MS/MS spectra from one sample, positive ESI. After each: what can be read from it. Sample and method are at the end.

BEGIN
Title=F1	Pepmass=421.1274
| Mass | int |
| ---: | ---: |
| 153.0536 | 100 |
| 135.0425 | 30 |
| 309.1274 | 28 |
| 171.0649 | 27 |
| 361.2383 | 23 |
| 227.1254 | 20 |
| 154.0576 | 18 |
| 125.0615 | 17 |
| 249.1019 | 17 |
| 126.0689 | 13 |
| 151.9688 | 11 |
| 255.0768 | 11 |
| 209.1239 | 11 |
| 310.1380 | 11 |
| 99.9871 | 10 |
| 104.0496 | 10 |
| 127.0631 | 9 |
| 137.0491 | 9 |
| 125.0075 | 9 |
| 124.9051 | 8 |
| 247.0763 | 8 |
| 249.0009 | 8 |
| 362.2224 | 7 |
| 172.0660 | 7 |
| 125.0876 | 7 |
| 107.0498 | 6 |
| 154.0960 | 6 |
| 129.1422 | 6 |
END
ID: Ranked ion formulas (unconfirmed): C16H25N2O9S+ (91% of fragment height). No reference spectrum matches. RT 7.2 min.

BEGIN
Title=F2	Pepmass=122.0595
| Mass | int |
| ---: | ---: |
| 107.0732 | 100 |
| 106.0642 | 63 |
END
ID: Best ion formula, uncertain: C7H8NO+. This scan alone may not settle the call. Some main peaks are unassigned, so the spectrum may be mixed. RT 8.1 min.

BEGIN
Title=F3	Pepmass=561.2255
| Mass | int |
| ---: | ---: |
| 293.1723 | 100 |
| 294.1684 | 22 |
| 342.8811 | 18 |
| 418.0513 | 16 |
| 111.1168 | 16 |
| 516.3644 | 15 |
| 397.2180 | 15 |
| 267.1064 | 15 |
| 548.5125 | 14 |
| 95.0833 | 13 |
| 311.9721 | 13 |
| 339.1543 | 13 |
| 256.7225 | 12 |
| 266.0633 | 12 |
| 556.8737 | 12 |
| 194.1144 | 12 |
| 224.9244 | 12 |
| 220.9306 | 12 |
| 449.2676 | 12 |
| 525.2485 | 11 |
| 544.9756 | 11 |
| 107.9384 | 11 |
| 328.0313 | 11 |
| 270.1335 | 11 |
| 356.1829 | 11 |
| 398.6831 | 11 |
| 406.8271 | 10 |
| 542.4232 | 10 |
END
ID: Neutral losses: HCl to 525.2485. By mass alone: 111.1168 C8H15+. Formula: undetermined. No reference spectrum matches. RT 6.4 min.

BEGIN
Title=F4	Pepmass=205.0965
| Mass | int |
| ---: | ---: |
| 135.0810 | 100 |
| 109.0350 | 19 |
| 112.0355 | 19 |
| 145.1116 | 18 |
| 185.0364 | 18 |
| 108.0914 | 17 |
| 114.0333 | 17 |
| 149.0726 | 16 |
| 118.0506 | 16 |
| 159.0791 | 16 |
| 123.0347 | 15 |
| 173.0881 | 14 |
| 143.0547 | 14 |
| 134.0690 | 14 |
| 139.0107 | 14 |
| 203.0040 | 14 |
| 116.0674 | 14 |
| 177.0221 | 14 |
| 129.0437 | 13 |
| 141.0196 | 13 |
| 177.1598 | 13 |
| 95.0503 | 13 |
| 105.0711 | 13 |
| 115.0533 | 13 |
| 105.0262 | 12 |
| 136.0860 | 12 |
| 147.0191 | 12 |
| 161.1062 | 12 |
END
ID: Best ion formula, uncertain: C11H13N2O2+. Some main peaks are unassigned, so the spectrum may be mixed. RT 4.6 min.

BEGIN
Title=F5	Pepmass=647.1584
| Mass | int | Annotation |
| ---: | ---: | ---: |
| 265.0954 | 100 | C10H17O8+ |
| 293.0935 | 63 |  |
| 294.0911 | 62 |  |
| 267.1034 | 27 | C17H15O3+ |
| 266.0980 | 23 |  |
| 116.0727 | 21 |  |
| 329.2397 | 19 |  |
| 240.9234 | 18 |  |
| 272.1521 | 17 |  |
| 97.9890 | 17 |  |
| 317.1077 | 17 | C10H21O11+ |
| 373.1498 | 17 |  |
| 276.7450 | 16 |  |
| 292.1372 | 16 |  |
| 315.1013 | 16 |  |
| 407.2324 | 16 |  |
| 523.3387 | 16 |  |
| 218.8233 | 16 |  |
| 275.0887 | 15 |  |
| 129.0560 | 15 | C6H9O3+ |
| 352.0292 | 15 |  |
| 598.0893 | 15 |  |
| 395.4586 | 14 |  |
| 119.0952 | 14 |  |
| 507.4930 | 14 |  |
| 214.1061 | 13 |  |
| 161.0935 | 13 | C9H14NaO+ |
| 296.1102 | 13 |  |
END
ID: Best ion formula, uncertain: C28H32NaO16+. (p = 0.59). RT 4.6 min.

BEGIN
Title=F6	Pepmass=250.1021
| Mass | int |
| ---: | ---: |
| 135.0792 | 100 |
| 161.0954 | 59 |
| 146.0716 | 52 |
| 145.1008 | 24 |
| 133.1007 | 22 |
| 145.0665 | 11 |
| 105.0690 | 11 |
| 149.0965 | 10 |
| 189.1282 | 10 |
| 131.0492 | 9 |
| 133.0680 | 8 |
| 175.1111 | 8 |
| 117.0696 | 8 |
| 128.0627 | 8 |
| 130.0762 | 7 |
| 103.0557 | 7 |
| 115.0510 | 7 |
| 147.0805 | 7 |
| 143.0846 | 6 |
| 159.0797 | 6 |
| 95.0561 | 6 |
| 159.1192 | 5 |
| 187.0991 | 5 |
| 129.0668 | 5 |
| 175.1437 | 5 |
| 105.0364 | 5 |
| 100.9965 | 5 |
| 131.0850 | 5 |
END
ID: Ranked ion formulas (unconfirmed): C12H16N3OS+ (97% of fragment height). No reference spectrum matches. RT 4.6 min.

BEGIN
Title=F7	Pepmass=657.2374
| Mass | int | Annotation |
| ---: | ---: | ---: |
| 323.1847 | 100 | C18H27O5+ |
| 267.1188 | 81 | C21H15+ |
| 163.1096 | 31 |  |
| 219.1761 | 24 | C15H23O+ |
| 268.1230 | 24 |  |
| 527.2930 | 23 |  |
| 471.2399 | 22 |  |
| 220.1762 | 20 |  |
| 205.1209 | 18 | C13H17O2+ |
| 184.8903 | 17 |  |
| 267.1976 | 13 | C16H27O3+ |
| 202.9021 | 12 |  |
| 297.2658 | 12 |  |
| 206.1331 | 11 |  |
| 161.0853 | 11 |  |
| 241.8359 | 11 |  |
| 528.3641 | 10 |  |
| 433.2007 | 10 | C27H29O5+ |
| 620.9075 | 10 |  |
| 242.1486 | 9 |  |
| 409.1871 | 9 | C21H29O8+ |
| 107.0820 | 9 |  |
| 176.1204 | 9 |  |
| 203.1431 | 9 | C14H19O+ |
| 415.1674 | 9 |  |
| 159.0804 | 9 | C11H11O+ |
| 416.1674 | 9 |  |
| 203.0070 | 9 |  |
END
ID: Best ion formula, uncertain: C30H41O16+. (p = 0.52). RT 7.1 min.

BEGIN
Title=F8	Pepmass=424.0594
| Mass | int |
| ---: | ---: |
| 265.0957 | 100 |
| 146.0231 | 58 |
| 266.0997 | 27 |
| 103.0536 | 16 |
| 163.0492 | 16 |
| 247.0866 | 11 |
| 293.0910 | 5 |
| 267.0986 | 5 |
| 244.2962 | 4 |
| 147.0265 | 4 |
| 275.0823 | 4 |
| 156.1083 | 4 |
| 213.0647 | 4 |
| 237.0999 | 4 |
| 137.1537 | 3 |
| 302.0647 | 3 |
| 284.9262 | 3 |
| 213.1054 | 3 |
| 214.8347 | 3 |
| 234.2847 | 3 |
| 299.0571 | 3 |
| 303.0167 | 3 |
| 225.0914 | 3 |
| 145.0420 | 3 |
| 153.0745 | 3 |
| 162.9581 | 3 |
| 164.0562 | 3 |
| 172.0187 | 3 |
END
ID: Ranked ion formulas (unconfirmed): C14H19NO12P+ (85% of fragment height). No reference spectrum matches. RT 4.7 min.

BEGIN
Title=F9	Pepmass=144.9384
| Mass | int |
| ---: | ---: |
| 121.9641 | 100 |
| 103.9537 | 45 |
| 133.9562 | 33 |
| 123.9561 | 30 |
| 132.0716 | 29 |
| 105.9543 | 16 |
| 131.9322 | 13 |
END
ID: Reads as inorganic or metal-containing ion. This scan alone may not settle the call. (p = 0.51). RT 7.3 min.

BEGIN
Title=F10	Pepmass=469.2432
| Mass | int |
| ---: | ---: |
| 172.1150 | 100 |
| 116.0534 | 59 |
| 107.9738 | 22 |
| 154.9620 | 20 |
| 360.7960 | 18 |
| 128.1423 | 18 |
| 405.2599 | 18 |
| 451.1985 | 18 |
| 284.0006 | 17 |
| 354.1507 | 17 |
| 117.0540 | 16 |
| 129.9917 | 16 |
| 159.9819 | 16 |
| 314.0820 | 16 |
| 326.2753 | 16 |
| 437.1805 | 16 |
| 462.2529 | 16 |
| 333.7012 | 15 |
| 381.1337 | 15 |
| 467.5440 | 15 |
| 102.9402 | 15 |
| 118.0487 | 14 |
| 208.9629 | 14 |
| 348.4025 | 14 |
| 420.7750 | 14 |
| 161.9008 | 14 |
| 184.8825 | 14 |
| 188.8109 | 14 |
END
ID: By mass alone: 128.1423 C8H18N+, 118.0487 C4H8NO3+. Formula: undetermined. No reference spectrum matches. RT 8.4 min.

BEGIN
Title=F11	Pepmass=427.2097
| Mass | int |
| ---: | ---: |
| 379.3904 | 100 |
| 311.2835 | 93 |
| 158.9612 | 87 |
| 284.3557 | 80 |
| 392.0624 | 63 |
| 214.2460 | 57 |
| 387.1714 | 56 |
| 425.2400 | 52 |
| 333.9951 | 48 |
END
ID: Best ion formula, uncertain: C25H31O6+. RT 7.5 min.

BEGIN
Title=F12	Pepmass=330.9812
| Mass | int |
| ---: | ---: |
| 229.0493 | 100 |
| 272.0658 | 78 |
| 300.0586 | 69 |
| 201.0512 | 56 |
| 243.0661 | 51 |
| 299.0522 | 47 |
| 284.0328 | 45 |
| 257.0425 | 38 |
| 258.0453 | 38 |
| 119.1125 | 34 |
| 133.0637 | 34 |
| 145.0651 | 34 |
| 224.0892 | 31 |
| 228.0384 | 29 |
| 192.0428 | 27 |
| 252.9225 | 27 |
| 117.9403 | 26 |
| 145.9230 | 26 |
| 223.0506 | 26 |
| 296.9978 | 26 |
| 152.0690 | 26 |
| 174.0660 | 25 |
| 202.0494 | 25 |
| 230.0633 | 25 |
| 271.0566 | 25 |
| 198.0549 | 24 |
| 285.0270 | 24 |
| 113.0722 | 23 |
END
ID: Neutral losses: H2S to 296.9978. By mass alone: 113.0722 C5H9N2O+. Formula: undetermined. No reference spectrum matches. RT 4.7 min.

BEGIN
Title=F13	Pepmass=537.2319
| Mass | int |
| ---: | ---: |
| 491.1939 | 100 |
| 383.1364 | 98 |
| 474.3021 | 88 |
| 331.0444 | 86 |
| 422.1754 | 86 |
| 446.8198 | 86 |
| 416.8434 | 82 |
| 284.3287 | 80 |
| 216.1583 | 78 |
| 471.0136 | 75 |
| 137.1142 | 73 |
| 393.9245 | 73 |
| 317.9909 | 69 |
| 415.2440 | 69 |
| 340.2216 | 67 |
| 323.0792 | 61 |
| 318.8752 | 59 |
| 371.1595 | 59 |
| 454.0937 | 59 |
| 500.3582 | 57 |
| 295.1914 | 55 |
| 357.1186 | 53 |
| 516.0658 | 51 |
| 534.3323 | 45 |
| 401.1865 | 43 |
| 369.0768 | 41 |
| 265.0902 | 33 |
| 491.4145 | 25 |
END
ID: Neutral losses: C2H6O to 491.1939. Formula: undetermined. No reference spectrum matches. RT 6.1 min.

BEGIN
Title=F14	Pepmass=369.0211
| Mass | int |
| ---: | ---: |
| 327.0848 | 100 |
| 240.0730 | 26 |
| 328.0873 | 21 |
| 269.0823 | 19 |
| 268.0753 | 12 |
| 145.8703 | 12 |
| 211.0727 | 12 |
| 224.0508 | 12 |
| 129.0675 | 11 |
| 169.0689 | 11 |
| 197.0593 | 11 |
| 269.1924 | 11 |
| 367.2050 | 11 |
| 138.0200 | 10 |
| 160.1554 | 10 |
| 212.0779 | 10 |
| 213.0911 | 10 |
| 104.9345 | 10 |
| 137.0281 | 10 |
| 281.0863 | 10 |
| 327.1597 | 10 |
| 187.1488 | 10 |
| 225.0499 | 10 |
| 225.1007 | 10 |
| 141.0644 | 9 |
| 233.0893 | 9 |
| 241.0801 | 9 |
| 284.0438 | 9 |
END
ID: By mass alone: 160.1554 C6H18N5+. Formula: undetermined. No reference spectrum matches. RT 5.8 min.

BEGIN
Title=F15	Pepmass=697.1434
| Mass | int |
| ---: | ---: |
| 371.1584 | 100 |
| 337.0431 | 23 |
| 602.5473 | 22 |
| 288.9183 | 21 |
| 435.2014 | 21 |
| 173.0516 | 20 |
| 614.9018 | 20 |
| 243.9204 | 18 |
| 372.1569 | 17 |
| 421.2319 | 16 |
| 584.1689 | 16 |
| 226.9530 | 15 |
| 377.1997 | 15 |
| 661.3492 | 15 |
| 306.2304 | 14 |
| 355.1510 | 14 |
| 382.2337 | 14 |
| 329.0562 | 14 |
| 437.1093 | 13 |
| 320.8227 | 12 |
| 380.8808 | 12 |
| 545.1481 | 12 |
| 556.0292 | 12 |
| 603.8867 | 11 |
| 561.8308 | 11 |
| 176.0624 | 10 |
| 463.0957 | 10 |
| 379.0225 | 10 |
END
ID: Ranked ion formulas (unconfirmed): C30H35O15P2+ (81% of fragment height). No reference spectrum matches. RT 6.1 min.

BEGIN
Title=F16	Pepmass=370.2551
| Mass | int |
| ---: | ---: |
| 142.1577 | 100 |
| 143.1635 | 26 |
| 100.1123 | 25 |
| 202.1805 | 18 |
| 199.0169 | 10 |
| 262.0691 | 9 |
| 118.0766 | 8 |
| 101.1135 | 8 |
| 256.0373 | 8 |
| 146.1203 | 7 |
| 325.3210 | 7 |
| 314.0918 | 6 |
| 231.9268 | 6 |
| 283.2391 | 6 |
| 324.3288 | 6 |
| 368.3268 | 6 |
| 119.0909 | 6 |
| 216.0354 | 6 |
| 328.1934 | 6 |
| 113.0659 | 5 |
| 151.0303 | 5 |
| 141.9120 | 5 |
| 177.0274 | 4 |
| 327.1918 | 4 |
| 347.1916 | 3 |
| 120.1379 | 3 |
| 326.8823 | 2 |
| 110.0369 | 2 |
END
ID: By mass alone: 142.1577 C9H20N+, 100.1123 C6H14N+. Formula: undetermined. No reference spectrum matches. RT 6.1 min.

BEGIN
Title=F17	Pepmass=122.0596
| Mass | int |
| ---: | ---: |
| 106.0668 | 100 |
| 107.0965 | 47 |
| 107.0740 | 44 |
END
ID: Best ion formula, uncertain: C7H8NO+. Some main peaks are unassigned, so the spectrum may be mixed. RT 7.4 min.

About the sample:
Mass spectrometer: maXis
Run type: standard
Method: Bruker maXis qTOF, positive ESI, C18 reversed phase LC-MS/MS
Material: natural product library compound MLS001158986
Project: NIH Natural Products Library
Accession: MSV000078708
